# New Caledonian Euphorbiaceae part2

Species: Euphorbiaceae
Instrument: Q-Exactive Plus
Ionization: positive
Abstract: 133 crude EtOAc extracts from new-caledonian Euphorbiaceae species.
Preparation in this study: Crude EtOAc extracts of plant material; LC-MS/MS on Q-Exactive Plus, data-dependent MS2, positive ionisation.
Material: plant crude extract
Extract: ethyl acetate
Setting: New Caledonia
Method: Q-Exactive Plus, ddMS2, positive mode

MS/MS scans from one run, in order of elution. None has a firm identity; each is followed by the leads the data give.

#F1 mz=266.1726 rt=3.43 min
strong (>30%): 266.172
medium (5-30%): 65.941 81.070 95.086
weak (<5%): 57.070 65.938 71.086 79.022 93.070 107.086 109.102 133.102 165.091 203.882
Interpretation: Low-mass fragments fit 109.102 C8H13+, 95.086 C7H11+, 81.070 C6H9+, 71.086 C5H11+, 57.070 C4H9+.

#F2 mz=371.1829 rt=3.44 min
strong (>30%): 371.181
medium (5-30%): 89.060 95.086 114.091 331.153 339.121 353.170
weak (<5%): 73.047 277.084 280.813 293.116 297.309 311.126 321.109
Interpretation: Low-mass fragments fit 114.091 C6H12NO+, 95.086 C7H11+, 89.060 C4H9O2+. Commonly read as 89.060 (polyethylene glycol unit), though other structures fit.

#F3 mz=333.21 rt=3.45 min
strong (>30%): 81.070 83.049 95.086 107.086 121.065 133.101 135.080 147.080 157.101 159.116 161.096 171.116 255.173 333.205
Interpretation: Low-mass fragments fit 133.101 C10H13+, 121.065 C8H9O+, 107.086 C8H11+, 95.086 C7H11+, 83.049 C5H7O+, 81.070 C6H9+.

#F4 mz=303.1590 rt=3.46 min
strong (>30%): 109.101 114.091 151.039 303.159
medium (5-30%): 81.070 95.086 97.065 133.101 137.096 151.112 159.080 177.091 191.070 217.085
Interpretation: Low-mass fragments fit 151.039 C8H7O3+, 137.096 C9H13O+, 133.101 C10H13+, 114.091 C6H12NO+, 109.101 C8H13+, 97.065 C6H9O+, 95.086 C7H11+, 81.070 C6H9+.

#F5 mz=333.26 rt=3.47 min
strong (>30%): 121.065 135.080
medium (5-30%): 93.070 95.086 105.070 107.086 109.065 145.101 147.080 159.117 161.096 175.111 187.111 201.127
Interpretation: Low-mass fragments fit 145.101 C11H13+, 121.065 C8H9O+, 109.065 C7H9O+, 107.086 C8H11+, 105.070 C8H9+, 95.086 C7H11+, 93.070 C7H9+.

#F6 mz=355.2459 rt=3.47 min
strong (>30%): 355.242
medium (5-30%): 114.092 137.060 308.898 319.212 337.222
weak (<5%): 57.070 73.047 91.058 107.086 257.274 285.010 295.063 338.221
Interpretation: Low-mass fragments fit 114.092 C6H12NO+, 107.086 C8H11+, 57.070 C4H9+.

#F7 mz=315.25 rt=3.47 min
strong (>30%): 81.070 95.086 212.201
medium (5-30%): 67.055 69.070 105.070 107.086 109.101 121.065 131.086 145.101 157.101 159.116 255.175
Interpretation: Low-mass fragments fit 109.101 C8H13+, 107.086 C8H11+, 105.070 C8H9+, 95.086 C7H11+, 81.070 C6H9+, 69.070 C5H9+, 67.055 C5H7+.

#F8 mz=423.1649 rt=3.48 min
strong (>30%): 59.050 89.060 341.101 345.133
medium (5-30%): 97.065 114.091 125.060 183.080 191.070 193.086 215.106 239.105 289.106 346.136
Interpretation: Low-mass fragments fit 125.060 C7H9O2+, 114.091 C6H12NO+, 97.065 C6H9O+, 89.060 C4H9O2+. Commonly read as 89.060 (polyethylene glycol unit), though other structures fit.
